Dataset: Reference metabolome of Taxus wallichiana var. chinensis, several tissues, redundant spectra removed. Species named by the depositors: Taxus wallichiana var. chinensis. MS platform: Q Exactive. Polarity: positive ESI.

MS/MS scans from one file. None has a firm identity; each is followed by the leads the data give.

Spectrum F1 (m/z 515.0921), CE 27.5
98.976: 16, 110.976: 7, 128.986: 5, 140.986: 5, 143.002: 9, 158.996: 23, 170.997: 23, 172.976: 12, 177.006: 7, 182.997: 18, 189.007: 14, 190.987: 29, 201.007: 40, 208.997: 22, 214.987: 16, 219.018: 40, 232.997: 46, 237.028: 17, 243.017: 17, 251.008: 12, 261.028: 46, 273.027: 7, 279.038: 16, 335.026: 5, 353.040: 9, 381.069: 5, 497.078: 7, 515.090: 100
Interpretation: Losses from the precursor: C6H10O5 to 353.040, C12H20O10 to 190.987.

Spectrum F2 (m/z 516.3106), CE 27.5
79.055: 7 C6H7+, 93.070: 8 C7H9+, 105.070: 5 C8H9+, 107.050: 100 C7H7O+, 119.086: 3, 133.101: 3, 134.097: 7 C9H12N+, 143.086: 4 C11H11+, 149.060: 16 C9H9O2+, 157.101: 4, 159.117: 3, 171.117: 3, 183.117: 5 C14H15+, 192.102: 4, 194.118: 70 C11H16NO2+, 207.117: 4, 220.125: 3, 221.133: 4 C17H17+, 233.132: 5 C18H17+, 234.141: 4, 248.155: 7, 263.179: 14 C20H23+, 516.311: 62 C33H42NO4+ (precursor)
Interpretation: Tentative composition C33H42NO4+. (p = 0.77)

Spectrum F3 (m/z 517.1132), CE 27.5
167.034: 20 C8H7O4+, 281.081: 2 C17H13O4+, 305.082: 1 C19H13O4+, 309.075: 2 C18H13O5+, 351.086: 6 C20H15O6+, 377.066: 1, 417.059: 6, 459.069: 5, 472.279: 1, 475.103: 1 C26H19O9+ loss of C2H2O, 485.086: 12 C27H17O9+ loss of CH4O, 517.113: 100 C28H21O10+ (precursor)
Interpretation: Tentative composition C28H21O10+. (p = 0.68)

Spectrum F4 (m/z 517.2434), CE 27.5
97.065: 25 C6H9O+, 105.070: 28 C8H9+, 107.050: 65 C7H7O+, 123.081: 30 C8H11O+, 143.086: 21 C11H11+, 159.081: 22 C11H11O+, 169.101: 44 C13H13+, 173.096: 35 C12H13O+, 179.085: 22 C14H11+, 181.101: 22 C14H13+, 183.117: 25 C14H15+, 187.112: 27 C13H15O+, 193.102: 25 C15H13+, 194.118: 23, 195.119: 49, 197.096: 67 C14H13O+, 207.117: 35 C16H15+, 213.128: 26 C15H17O+, 225.127: 24 C16H17O+, 234.140: 25 C18H18+•, 249.164: 43 C19H21+, 262.134: 31 C19H18O+•, 267.174: 40 C19H23O+, 277.159: 56 C20H21O+, 295.169: 100 C20H23O2+, 313.179: 39, 355.191: 56 C22H27O4+, 415.211: 38 C24H31O6+
Interpretation: Likely formula C28H36O9 ([M+H]+, ion C28H37O9+). (p = 0.74)

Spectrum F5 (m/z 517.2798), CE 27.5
55.055: 27 C4H7+, 83.050: 100 C5H7O+, 93.070: 2, 95.086: 7 C7H11+, 105.070: 5 C8H9+, 107.086: 6 C8H11+, 119.086: 11 C9H11+, 121.101: 3, 123.080: 2, 131.086: 3, 135.080: 9 C9H11O+, 143.070: 6 C7H11O3+, 143.086: 2, 145.101: 5 C11H13+, 149.096: 8 C10H13O+, 161.096: 6 C11H13O+, 163.112: 2, 171.117: 3, 173.133: 2, 195.116: 2, 213.126: 3, 241.195: 3, 251.180: 6 C19H23+, 269.189: 15 C19H25O+, 279.174: 13 C20H23O+, 297.185: 44 C20H25O2+, 397.237: 5 C25H33O4+, 457.260: 2
Interpretation: Likely formula C29H40O8 ([M+H]+, ion C29H41O8+). Class: Prenol lipids. (p = 0.90).
Chance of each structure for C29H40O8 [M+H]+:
- CC=C(C)C(=O)OC1C(OC(C)=O)C(C)=CC23CC(C)CC2(O3)C(=O)C(C)C(OC(C)=O)C2C1C2(C)C (in silico) (0.05)
- CC=C(C)C(=O)OC1CC(C)=CC23OC2(CC(C)C3OC(C)=O)C(=O)C(C)C(OC(C)=O)C2C1C2(C)C (in silico) (0.03)
- C=C1CCC(=O)C(C)(C)CC=C(C)C(=O)C2(OC(C)=O)CC(C)C(OC(=O)C(C)=CC)C2C1OC(C)=O (in silico) (0.03)
- other (0.89)

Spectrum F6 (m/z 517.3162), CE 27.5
67.055: 5 C5H7+, 69.034: 15 C4H5O+, 81.034: 54 C5H5O+, 81.071: 6 C6H9+, 91.055: 15 C7H7+, 93.071: 42 C7H9+, 95.050: 24 C6H7O+, 95.086: 22 C7H11+, 105.070: 23 C8H9+, 107.086: 42 C8H11+, 109.102: 7 C8H13+, 119.086: 20 C9H11+, 121.102: 20 C9H13+, 131.086: 7 C10H11+, 133.065: 6 C9H9O+, 133.101: 46 C10H13+, 135.081: 100 C9H11O+, 145.065: 14 C10H9O+, 145.101: 22 C11H13+, 147.117: 7 C11H15+, 157.101: 6 C12H13+, 161.096: 100 C11H13O+, 163.111: 7 C11H15O+, 171.117: 6 C13H15+, 201.128: 6 C14H17O+, 241.159: 6 C17H21O+, 283.206: 59 C20H27O+, 343.226: 15
Interpretation: Likely formula C30H44O7 ([M+H]+, ion C30H45O7+). (p = 0.84)

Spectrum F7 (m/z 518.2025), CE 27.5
81.071: 5 C6H9+, 95.086: 2, 123.044: 13 C7H7O2+, 147.044: 10 C9H7O2+, 151.039: 81 C8H7O3+, 165.055: 9 C9H9O3+, 177.055: 4, 219.102: 100 C13H15O3+, 371.148: 21 C21H23O6+
Interpretation: Tentative composition C26H32NO10+. (p = 0.65)

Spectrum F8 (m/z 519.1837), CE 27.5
79.060: 1, 95.011: 2 C3H4NaO2+, 113.021: 4 C3H6NaO3+, 155.031: 5 C5H8NaO4+, 310.334: 1, 335.112: 2 C17H19O7+, 472.003: 1, 519.184: 100 C24H32NaO11+ (precursor)
Interpretation: Tentative composition C24H32NaO11+. (p = 0.75)

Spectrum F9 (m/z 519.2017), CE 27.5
77.039: 2, 95.050: 8 C6H7O+, 97.065: 3, 105.034: 100 C7H5O+, 155.085: 2, 157.101: 2, 165.070: 5 C13H9+, 166.077: 6, 169.102: 4 C13H13+, 181.101: 56 C14H13+, 192.093: 36 C15H12+•, 193.101: 7 C15H13+, 195.117: 5 C15H15+, 207.117: 33 C16H15+, 209.096: 8 C15H13O+, 220.088: 6, 222.104: 2, 223.112: 8 C16H15O+, 225.127: 5 C16H17O+, 235.111: 24 C17H15O+, 237.127: 4 C17H17O+, 253.122: 15 C17H17O2+, 267.175: 5 C19H23O+, 279.174: 7 C20H23O+, 295.133: 39 C19H19O3+, 297.186: 6 C20H25O2+, 357.149: 8 C24H21O3+, 417.227: 5
Interpretation: Tentative composition C30H31O8+. (p = 0.87)

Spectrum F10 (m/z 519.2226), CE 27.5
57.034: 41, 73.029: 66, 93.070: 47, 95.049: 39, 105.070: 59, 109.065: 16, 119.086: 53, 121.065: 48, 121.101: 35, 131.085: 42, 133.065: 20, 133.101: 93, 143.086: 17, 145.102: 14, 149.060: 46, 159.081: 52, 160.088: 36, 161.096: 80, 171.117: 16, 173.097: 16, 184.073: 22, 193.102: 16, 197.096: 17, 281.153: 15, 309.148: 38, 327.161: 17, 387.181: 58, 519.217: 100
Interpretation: Losses from the precursor: C5H8O4 to 387.181. Small ions: 171.117 C13H15+, 161.096 C11H13O+, 145.102 C11H13+, 143.086 C11H11+, 133.101 C10H13+, 131.085 C10H11+, 121.101 C9H13+, 121.065 C8H9O+, 119.086 C9H11+, 105.070 C8H9+, 95.049 C6H7O+, 93.070 C7H9+.

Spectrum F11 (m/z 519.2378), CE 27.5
53.039: 3, 95.050: 11 C6H7O+, 105.034: 100 C7H5O+, 105.070: 13 C8H9+, 107.085: 4 C8H11+, 117.070: 3, 119.086: 5 C9H11+, 131.085: 4, 135.081: 5 C9H11O+, 155.085: 4, 161.096: 4, 169.101: 6 C13H13+, 177.091: 6 C11H13O2+, 193.101: 7 C15H13+, 207.117: 8 C16H15+, 211.111: 5 C15H15O+, 219.117: 6 C17H15+, 220.125: 5, 225.127: 6 C16H17O+, 234.140: 5, 235.149: 4, 247.112: 3, 249.163: 7 C19H21+, 253.122: 8 C17H17O2+, 267.174: 4, 277.159: 20 C20H21O+, 295.169: 14 C20H23O2+, 477.227: 4
Interpretation: Likely formula C31H34O7 ([M+H]+, ion C31H35O7+). (p = 0.74)

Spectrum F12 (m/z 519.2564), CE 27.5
81.070: 1 C6H9+, 93.070: 1 C7H9+, 95.086: 1 C7H11+, 121.101: 1 C9H13+, 137.060: 4 C8H9O2+, 185.042: 1 C6H10NaO5+, 203.053: 2 C6H12NaO6+, 357.203: 7 C20H30NaO4+, 443.206: 3, 461.212: 3, 519.256: 100 C26H40NaO9+ (precursor)
Interpretation: Likely formula C26H40O9 ([M+Na]+, ion C26H40NaO9+). (p = 0.85)

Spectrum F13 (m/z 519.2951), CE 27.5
91.055: 25 C7H7+, 93.070: 24 C7H9+, 95.086: 18 C7H11+, 105.070: 39 C8H9+, 107.049: 100 C7H7O+, 107.086: 21 C8H11+, 108.053: 25, 119.086: 25 C9H11+, 121.101: 29 C9H13+, 131.086: 27 C10H11+, 133.101: 39 C10H13+, 134.096: 29, 143.086: 23 C11H11+, 145.101: 36 C11H13+, 149.060: 25 C9H9O2+, 155.086: 22 C12H11+, 157.101: 21 C12H13+, 161.096: 24 C11H13O+, 169.101: 23 C13H13+, 181.101: 20 C14H13+, 183.117: 22 C14H15+, 194.118: 47, 195.119: 50, 197.132: 18 C15H17+, 209.132: 19 C16H17+, 221.132: 22 C17H17+, 251.179: 29 C19H23+, 281.190: 40 C20H25O+
Interpretation: Tentative composition C29H43O8+. (p = 0.84)

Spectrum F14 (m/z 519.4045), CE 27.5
55.055: 6 C4H7+, 57.071: 18 C4H9+, 67.055: 17 C5H7+, 69.071: 6 C5H9+, 71.086: 10 C5H11+, 79.055: 18 C6H7+, 81.034: 1 C5H5O+, 81.071: 19 C6H9+, 83.050: 5 C5H7O+, 83.086: 6 C6H11+, 85.102: 9 C6H13+, 91.055: 14 C7H7+, 93.070: 14 C7H9+, 95.050: 5 C6H7O+, 95.086: 19 C7H11+, 97.102: 2 C7H13+, 105.070: 10 C8H9+, 107.086: 3 C8H11+, 109.102: 8 C8H13+, 117.070: 1 C9H9+, 119.086: 7 C9H11+, 129.070: 2 C10H9+, 145.101: 2 C11H13+, 147.117: 7 C11H15+, 171.117: 5 C13H15+, 189.127: 1 C13H17O+, 207.138: 6 C13H19O2+, 519.404: 100 C32H55O5+ (precursor)
Interpretation: Tentative composition C32H55O5+. (p = 0.85)

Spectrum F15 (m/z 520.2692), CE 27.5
79.055: 8 C6H7+, 93.070: 3, 105.070: 4 C8H9+, 107.050: 100 C7H7O+, 120.081: 21 C8H10N+, 129.070: 4 C10H9+, 145.065: 3, 147.081: 6 C10H11O+, 149.060: 20 C9H9O2+, 155.085: 3, 169.101: 3, 178.086: 3, 179.086: 12 C14H11+, 180.102: 46 C10H14NO2+, 181.101: 3, 191.085: 7 C15H11+, 192.093: 6, 193.101: 8 C15H13+, 197.132: 3, 206.109: 26 C16H14+•, 221.132: 39 C17H17+, 239.143: 21 C17H19O+, 281.153: 4 C19H21O2+, 299.164: 15 C19H23O3+, 341.174: 5, 460.247: 5, 478.258: 9 C29H36NO5+ loss of C2H2O, 520.268: 38 C31H38NO6+ (precursor)
Interpretation: Tentative composition C31H38NO6+. (p = 0.58)

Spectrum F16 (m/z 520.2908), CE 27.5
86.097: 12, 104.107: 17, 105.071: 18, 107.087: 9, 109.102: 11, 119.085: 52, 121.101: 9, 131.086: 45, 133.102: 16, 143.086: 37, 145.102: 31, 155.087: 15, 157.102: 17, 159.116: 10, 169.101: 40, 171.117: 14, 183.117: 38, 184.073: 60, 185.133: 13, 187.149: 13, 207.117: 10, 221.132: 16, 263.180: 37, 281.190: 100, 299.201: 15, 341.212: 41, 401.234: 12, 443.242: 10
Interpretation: Formula candidates: C28H42NO8+ (score 0.86, explains 92%). If C28H42NO8+: fragment formulas: 443.242 C26H35O6+, 341.212 C22H29O3+, 299.201 C20H27O2+, 281.190 C20H25O+, 263.180 C20H23+, 221.132 C17H17+, 207.117 C16H15+, 187.149 C14H19+, 185.133 C14H17+, 183.117 C14H15+, 171.117 C13H15+, 169.101 C13H13+, 159.116 C12H15+, 157.102 C12H13+, 145.102 C11H13+, 143.086 C11H11+, 133.102 C10H13+, 131.086 C10H11+, 121.101 C9H13+, 119.085 C9H11+, 109.102 C8H13+, 105.071 C8H9+.

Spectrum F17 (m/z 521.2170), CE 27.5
114.091: 11, 119.086: 5 C9H11+, 122.036: 4, 137.060: 100 C8H9O2+, 151.075: 8 C9H11O2+, 161.060: 7 C10H9O2+, 163.075: 3, 175.075: 3, 185.041: 2, 195.101: 2, 201.038: 2, 203.052: 4, 207.102: 3, 261.090: 13, 265.086: 6 C17H13O3+, 277.086: 10 C18H13O3+, 283.166: 17, 289.086: 13 C19H13O3+, 297.112: 8 C18H17O4+, 307.097: 5 C19H15O4+, 309.112: 4 C19H17O4+, 321.112: 20 C20H17O4+, 322.120: 6, 339.123: 7 C20H19O5+, 340.128: 11, 367.154: 11 C22H23O5+, 463.229: 15, 503.207: 6 C30H31O7+ loss of H2O
Interpretation: Tentative composition C30H33O8+. (p = 0.53)

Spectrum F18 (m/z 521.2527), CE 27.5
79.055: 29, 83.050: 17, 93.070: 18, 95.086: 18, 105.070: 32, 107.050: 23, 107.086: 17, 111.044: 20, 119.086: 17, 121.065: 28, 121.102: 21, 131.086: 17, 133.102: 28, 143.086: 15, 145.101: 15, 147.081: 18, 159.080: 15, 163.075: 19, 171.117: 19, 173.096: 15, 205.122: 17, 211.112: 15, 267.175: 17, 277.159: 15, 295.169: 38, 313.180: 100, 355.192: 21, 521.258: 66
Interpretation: Small ions: 173.096 C12H13O+, 171.117 C13H15+, 159.080 C11H11O+, 145.101 C11H13+, 143.086 C11H11+, 133.102 C10H13+, 131.086 C10H11+, 121.102 C9H13+, 121.065 C8H9O+, 119.086 C9H11+, 111.044 C6H7O2+, 107.086 C8H11+, 107.050 C7H7O+, 105.070 C8H9+, 95.086 C7H11+. Formula candidates: C31H37O7+ (score 0.40, explains 86%).

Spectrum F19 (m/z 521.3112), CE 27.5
67.055: 9 C5H7+, 69.034: 13 C4H5O+, 79.055: 11 C6H7+, 81.034: 34 C5H5O+, 81.071: 15 C6H9+, 91.055: 7 C7H7+, 93.070: 56 C7H9+, 95.050: 12 C6H7O+, 95.086: 14 C7H11+, 105.070: 26 C8H9+, 107.086: 54 C8H11+, 109.101: 10 C8H13+, 119.085: 15 C9H11+, 121.102: 7 C9H13+, 133.065: 10 C9H9O+, 133.101: 53 C10H13+, 135.081: 95 C9H11O+, 143.086: 11 C11H11+, 145.101: 14 C11H13+, 147.117: 9 C11H15+, 159.117: 9 C12H15+, 161.096: 100 C11H13O+, 173.133: 11 C13H17+, 199.148: 14 C15H19+, 210.981: 7, 265.194: 11, 283.206: 61 C20H27O+, 343.226: 8
Interpretation: Likely formula C29H44O8 ([M+H]+, ion C29H45O8+). (p = 0.71)
